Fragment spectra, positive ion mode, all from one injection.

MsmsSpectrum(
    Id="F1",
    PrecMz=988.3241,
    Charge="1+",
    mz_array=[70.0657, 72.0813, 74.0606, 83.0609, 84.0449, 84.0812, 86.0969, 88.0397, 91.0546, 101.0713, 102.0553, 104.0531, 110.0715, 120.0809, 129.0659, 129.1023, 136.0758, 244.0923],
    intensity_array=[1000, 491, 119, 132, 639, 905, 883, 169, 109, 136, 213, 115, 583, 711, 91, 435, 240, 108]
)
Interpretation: By mass alone: 129.0659 C5H9N2O2+, 120.0809 C8H10N+, 110.0715 C5H8N3+, 102.0553 C4H8NO2+, 101.0713 C4H9N2O+, 91.0546 C7H7+, 88.0397 C3H6NO2+, 86.0969 C5H12N+, 84.0812 C5H10N+, 84.0449 C4H6NO+, 83.0609 C4H7N2+, 74.0606 C3H8NO+, 72.0813 C4H10N+, 70.0657 C4H8N+. Possible markers: 120.0809 (phenylalanine immonium), 110.0715 (histidine immonium), 86.0969 (leucine or isoleucine immonium). Formula: undetermined. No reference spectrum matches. tR 2.5 min.

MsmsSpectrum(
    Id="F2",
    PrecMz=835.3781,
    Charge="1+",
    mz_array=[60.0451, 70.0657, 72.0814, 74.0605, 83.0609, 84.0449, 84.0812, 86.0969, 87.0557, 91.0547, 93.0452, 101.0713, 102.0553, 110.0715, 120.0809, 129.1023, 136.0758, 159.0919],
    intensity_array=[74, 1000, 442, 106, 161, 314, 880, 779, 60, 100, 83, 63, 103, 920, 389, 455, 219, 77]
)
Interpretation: By mass alone: 159.0919 C10H11N2+, 120.0809 C8H10N+, 110.0715 C5H8N3+, 102.0553 C4H8NO2+, 101.0713 C4H9N2O+, 93.0452 C5H5N2+, 91.0547 C7H7+, 87.0557 C3H7N2O+, 86.0969 C5H12N+, 84.0812 C5H10N+, 84.0449 C4H6NO+, 83.0609 C4H7N2+, 74.0605 C3H8NO+, 72.0814 C4H10N+, 70.0657 C4H8N+, 60.0451 C2H6NO+. Possible markers: 120.0809 (phenylalanine immonium), 110.0715 (histidine immonium), 86.0969 (leucine or isoleucine immonium). Formula: undetermined. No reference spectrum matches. tR 2.4 min.

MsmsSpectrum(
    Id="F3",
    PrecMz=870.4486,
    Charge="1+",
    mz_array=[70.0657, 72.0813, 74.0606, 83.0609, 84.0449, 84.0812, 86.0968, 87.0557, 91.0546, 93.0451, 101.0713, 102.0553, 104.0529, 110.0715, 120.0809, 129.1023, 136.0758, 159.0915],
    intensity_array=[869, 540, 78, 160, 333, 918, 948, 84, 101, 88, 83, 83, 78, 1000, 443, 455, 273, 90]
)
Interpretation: By mass alone: 159.0915 C10H11N2+, 120.0809 C8H10N+, 110.0715 C5H8N3+, 102.0553 C4H8NO2+, 101.0713 C4H9N2O+, 93.0451 C5H5N2+, 91.0546 C7H7+, 87.0557 C3H7N2O+, 86.0968 C5H12N+, 84.0812 C5H10N+, 84.0449 C4H6NO+, 83.0609 C4H7N2+, 74.0606 C3H8NO+, 72.0813 C4H10N+, 70.0657 C4H8N+. Possible markers: 120.0809 (phenylalanine immonium), 110.0715 (histidine immonium), 86.0968 (leucine or isoleucine immonium). Formula: undetermined. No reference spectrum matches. tR 2.5 min.

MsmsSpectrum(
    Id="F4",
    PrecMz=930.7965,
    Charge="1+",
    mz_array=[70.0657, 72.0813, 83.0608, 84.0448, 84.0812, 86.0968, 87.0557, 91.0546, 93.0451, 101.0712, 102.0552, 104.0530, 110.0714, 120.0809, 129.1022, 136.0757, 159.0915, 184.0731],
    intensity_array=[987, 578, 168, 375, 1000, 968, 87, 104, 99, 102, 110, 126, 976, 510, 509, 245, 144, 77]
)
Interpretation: By mass alone: 159.0915 C10H11N2+, 120.0809 C8H10N+, 110.0714 C5H8N3+, 102.0552 C4H8NO2+, 101.0712 C4H9N2O+, 93.0451 C5H5N2+, 91.0546 C7H7+, 87.0557 C3H7N2O+, 86.0968 C5H12N+, 84.0812 C5H10N+, 84.0448 C4H6NO+, 83.0608 C4H7N2+, 72.0813 C4H10N+, 70.0657 C4H8N+. Possible markers: 120.0809 (phenylalanine immonium), 110.0714 (histidine immonium), 84.0812 (lysine or pipecolate immonium). Formula: undetermined. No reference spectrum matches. tR 2.6 min.

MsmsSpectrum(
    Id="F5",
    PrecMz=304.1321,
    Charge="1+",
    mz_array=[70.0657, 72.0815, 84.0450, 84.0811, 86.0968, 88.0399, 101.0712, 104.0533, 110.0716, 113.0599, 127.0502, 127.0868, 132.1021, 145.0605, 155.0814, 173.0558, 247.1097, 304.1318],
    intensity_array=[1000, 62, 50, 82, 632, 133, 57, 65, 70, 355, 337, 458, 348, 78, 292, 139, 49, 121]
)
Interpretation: By mass alone: 173.0558 C6H9N2O4+, 145.0605 C5H9N2O3+, 127.0502 C5H7N2O2+, 101.0712 C4H9N2O+, 88.0399 C3H6NO2+, 86.0968 C5H12N+, 84.0811 C5H10N+, 72.0815 C4H10N+, 70.0657 C4H8N+. Possible markers: 86.0968 (leucine or isoleucine immonium), 70.0657 (proline immonium). Formula candidates: C12H22N3O4S+ 0.34. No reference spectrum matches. tR 0.8 min.

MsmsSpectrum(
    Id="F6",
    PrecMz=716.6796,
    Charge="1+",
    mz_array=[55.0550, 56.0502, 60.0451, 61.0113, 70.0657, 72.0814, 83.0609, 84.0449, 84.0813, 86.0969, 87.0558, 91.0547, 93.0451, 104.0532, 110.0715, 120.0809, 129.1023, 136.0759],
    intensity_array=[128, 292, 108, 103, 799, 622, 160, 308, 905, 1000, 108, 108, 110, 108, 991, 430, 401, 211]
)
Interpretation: By mass alone: 120.0809 C8H10N+, 110.0715 C5H8N3+, 93.0451 C5H5N2+, 91.0547 C7H7+, 87.0558 C3H7N2O+, 86.0969 C5H12N+, 84.0813 C5H10N+, 84.0449 C4H6NO+, 83.0609 C4H7N2+, 72.0814 C4H10N+, 70.0657 C4H8N+, 60.0451 C2H6NO+, 56.0502 C3H6N+, 55.0550 C4H7+. Possible markers: 120.0809 (phenylalanine immonium), 110.0715 (histidine immonium), 84.0813 (lysine or pipecolate immonium). Formula: undetermined. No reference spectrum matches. tR 2.5 min.

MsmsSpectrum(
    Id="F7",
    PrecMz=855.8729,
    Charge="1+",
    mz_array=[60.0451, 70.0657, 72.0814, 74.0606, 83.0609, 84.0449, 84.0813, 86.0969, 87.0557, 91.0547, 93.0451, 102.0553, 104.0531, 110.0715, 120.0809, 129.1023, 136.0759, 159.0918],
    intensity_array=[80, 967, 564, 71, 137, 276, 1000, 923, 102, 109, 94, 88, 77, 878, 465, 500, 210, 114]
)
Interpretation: By mass alone: 159.0918 C10H11N2+, 120.0809 C8H10N+, 110.0715 C5H8N3+, 102.0553 C4H8NO2+, 93.0451 C5H5N2+, 91.0547 C7H7+, 87.0557 C3H7N2O+, 86.0969 C5H12N+, 84.0813 C5H10N+, 84.0449 C4H6NO+, 83.0609 C4H7N2+, 74.0606 C3H8NO+, 72.0814 C4H10N+, 70.0657 C4H8N+, 60.0451 C2H6NO+. Possible markers: 120.0809 (phenylalanine immonium), 110.0715 (histidine immonium), 86.0969 (leucine or isoleucine immonium). Formula: undetermined. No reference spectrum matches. tR 2.5 min.

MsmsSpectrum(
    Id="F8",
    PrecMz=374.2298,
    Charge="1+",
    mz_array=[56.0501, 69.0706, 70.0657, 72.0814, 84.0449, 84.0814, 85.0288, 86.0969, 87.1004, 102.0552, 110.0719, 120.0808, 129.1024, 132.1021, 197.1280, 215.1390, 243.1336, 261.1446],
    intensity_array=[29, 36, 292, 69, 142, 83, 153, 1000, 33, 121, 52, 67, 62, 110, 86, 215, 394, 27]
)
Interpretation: By mass alone: 120.0808 C8H10N+, 102.0552 C4H8NO2+, 86.0969 C5H12N+, 85.0288 C4H5O2+, 84.0814 C5H10N+, 84.0449 C4H6NO+, 72.0814 C4H10N+, 70.0657 C4H8N+. Possible markers: 70.0657 (proline immonium). Formula: undetermined. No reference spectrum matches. tR 2.3 min.

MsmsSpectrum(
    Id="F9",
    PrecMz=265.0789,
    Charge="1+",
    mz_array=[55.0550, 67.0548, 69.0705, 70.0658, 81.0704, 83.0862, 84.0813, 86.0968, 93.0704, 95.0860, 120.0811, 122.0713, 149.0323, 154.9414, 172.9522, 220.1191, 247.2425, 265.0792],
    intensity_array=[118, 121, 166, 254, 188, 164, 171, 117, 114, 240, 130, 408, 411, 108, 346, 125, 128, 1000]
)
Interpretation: Best ion formula, uncertain: C10H14N2NaO5+. The call may need more than this one scan. tR 0.8 min.
Peak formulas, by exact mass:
55.0550 C4H7+
67.0548 C5H7+
69.0705 C5H9+
70.0658 C4H8N+
81.0704 C6H9+
83.0862 C6H11+
84.0813 C5H10N+
86.0968 C5H12N+
93.0704 C7H9+
95.0860 C7H11+
120.0811 C8H10N+
149.0323 C5H6N2NaO2+
265.0792 C10H14N2NaO5+ precursor
Possible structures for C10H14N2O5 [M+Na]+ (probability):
17% Thymidine, Cc1cn(C2CC(O)C(CO)O2)c(=O)[nH]c1=O
4% Cc1cn(C2OCC(O)C2CO)c(=O)nc1O
79% none of these

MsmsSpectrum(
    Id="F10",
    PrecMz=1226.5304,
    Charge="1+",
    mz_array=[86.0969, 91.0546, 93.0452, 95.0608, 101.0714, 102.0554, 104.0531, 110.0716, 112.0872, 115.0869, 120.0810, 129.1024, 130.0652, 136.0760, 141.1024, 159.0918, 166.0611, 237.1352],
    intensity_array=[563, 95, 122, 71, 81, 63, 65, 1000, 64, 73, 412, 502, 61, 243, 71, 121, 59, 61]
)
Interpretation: By mass alone: 159.0918 C10H11N2+, 130.0652 C9H8N+, 120.0810 C8H10N+, 115.0869 C5H11N2O+, 102.0554 C4H8NO2+, 101.0714 C4H9N2O+, 95.0608 C5H7N2+, 93.0452 C5H5N2+, 91.0546 C7H7+, 86.0969 C5H12N+. Possible markers: 120.0810 (phenylalanine immonium), 86.0969 (leucine or isoleucine immonium). Formula: undetermined. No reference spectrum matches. tR 2.6 min.

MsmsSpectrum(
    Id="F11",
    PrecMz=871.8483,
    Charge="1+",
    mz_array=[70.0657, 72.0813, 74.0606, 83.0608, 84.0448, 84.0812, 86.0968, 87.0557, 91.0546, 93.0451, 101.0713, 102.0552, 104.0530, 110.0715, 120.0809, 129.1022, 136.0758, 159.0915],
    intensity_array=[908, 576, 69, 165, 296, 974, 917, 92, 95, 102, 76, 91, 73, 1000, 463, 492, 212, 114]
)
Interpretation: By mass alone: 159.0915 C10H11N2+, 120.0809 C8H10N+, 110.0715 C5H8N3+, 102.0552 C4H8NO2+, 101.0713 C4H9N2O+, 93.0451 C5H5N2+, 91.0546 C7H7+, 87.0557 C3H7N2O+, 86.0968 C5H12N+, 84.0812 C5H10N+, 84.0448 C4H6NO+, 83.0608 C4H7N2+, 74.0606 C3H8NO+, 72.0813 C4H10N+, 70.0657 C4H8N+. Possible markers: 120.0809 (phenylalanine immonium), 110.0715 (histidine immonium), 84.0812 (lysine or pipecolate immonium). Formula: undetermined. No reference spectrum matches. tR 2.6 min.

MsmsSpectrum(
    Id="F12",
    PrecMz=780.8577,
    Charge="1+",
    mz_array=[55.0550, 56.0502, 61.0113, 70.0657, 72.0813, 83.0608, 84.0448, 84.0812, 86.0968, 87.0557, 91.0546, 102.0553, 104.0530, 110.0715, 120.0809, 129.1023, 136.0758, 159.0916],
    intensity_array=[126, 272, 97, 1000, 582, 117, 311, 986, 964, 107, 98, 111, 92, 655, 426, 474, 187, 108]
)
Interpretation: By mass alone: 159.0916 C10H11N2+, 120.0809 C8H10N+, 110.0715 C5H8N3+, 102.0553 C4H8NO2+, 91.0546 C7H7+, 87.0557 C3H7N2O+, 86.0968 C5H12N+, 84.0812 C5H10N+, 84.0448 C4H6NO+, 83.0608 C4H7N2+, 72.0813 C4H10N+, 70.0657 C4H8N+, 56.0502 C3H6N+, 55.0550 C4H7+. Possible markers: 120.0809 (phenylalanine immonium), 110.0715 (histidine immonium), 84.0812 (lysine or pipecolate immonium). Formula: undetermined. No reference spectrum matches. tR 2.5 min.

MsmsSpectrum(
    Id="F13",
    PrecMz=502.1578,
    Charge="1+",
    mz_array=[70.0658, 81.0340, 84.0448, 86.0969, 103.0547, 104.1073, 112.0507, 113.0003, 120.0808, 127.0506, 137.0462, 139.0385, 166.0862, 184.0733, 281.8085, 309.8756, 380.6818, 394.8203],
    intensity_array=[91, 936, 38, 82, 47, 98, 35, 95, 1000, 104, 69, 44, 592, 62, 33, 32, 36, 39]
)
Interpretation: By mass alone: 127.0506 C5H7N2O2+, 120.0808 C8H10N+, 104.1073 C5H14NO+, 86.0969 C5H12N+, 81.0340 C5H5O+, 70.0658 C4H8N+. Possible markers: 120.0808 (phenylalanine immonium). Formula: undetermined. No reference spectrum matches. tR 0.6 min.

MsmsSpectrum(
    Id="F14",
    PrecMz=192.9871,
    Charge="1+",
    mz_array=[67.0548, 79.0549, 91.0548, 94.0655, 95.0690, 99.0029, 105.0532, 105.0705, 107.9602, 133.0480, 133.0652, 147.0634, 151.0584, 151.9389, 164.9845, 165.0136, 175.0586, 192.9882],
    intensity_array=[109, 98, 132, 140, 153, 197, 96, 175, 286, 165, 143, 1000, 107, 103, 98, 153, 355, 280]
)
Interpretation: Best ion formula, uncertain: C3H7NaO6P+. This ion alone may not settle the call. Much of the strong signal is not assigned to this ion. tR 0.8 min.

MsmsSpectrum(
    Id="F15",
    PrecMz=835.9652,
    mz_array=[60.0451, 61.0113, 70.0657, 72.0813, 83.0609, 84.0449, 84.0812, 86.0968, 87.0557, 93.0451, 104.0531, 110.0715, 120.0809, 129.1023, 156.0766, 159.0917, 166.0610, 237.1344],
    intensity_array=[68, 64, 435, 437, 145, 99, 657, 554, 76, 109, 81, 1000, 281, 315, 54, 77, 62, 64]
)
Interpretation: By mass alone: 159.0917 C10H11N2+, 156.0766 C6H10N3O2+, 120.0809 C8H10N+, 110.0715 C5H8N3+, 93.0451 C5H5N2+, 87.0557 C3H7N2O+, 86.0968 C5H12N+, 84.0812 C5H10N+, 84.0449 C4H6NO+, 83.0609 C4H7N2+, 72.0813 C4H10N+, 70.0657 C4H8N+, 60.0451 C2H6NO+. Possible markers: 120.0809 (phenylalanine immonium), 110.0715 (histidine immonium), 86.0968 (leucine or isoleucine immonium). Formula: undetermined. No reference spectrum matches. tR 2.5 min.

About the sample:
Organism or sample type: Golden Syrian hamster
Mass spectrometer: Q Exactive Plus
Study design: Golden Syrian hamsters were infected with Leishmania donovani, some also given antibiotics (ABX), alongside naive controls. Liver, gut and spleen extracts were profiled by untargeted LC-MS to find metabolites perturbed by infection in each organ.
This injection: method: C8 column, positive mode, Q Exactive Plus; material: spleen; health: infected with Leishmania donovani; treatment: antibiotics
Title: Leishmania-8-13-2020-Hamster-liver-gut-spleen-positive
